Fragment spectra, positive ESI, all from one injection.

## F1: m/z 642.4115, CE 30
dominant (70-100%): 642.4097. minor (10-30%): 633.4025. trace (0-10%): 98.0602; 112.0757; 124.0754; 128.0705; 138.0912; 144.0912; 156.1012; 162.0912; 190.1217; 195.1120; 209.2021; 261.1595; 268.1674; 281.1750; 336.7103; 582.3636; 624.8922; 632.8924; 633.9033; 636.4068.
Low-mass fragments fit 128.0705 C6H10NO2+, 112.0757 C6H10NO+, 98.0602 C5H8NO+. Formula: undetermined. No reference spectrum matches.

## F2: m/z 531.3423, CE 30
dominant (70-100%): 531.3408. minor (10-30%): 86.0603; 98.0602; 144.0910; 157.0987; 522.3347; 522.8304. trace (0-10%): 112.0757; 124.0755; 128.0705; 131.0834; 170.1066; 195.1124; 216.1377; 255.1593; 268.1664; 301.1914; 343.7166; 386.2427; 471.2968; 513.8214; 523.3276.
Low-mass fragments fit 128.0705 C6H10NO2+, 112.0757 C6H10NO+, 98.0602 C5H8NO+, 86.0603 C4H8NO+. Formula: undetermined. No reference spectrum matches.

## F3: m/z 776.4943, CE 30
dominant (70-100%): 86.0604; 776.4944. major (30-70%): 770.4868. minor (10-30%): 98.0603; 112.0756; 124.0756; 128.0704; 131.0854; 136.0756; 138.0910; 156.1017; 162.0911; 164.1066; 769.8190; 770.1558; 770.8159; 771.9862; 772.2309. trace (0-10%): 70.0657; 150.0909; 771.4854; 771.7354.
Low-mass fragments fit 136.0756 C8H10NO+, 124.0756 C7H10NO+, 112.0756 C6H10NO+, 98.0603 C5H8NO+, 86.0604 C4H8NO+, 70.0657 C4H8N+. Formula: undetermined. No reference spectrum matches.

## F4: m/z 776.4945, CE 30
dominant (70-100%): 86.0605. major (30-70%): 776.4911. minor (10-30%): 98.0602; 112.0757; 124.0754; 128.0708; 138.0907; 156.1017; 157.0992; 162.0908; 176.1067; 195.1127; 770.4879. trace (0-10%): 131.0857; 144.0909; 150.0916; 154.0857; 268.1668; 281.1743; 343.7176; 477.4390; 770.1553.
Low-mass fragments fit 150.0916 C9H12NO+, 131.0857 C10H11+, 128.0708 C6H10NO2+, 112.0757 C6H10NO+, 98.0602 C5H8NO+, 86.0605 C4H8NO+. Formula: undetermined. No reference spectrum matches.
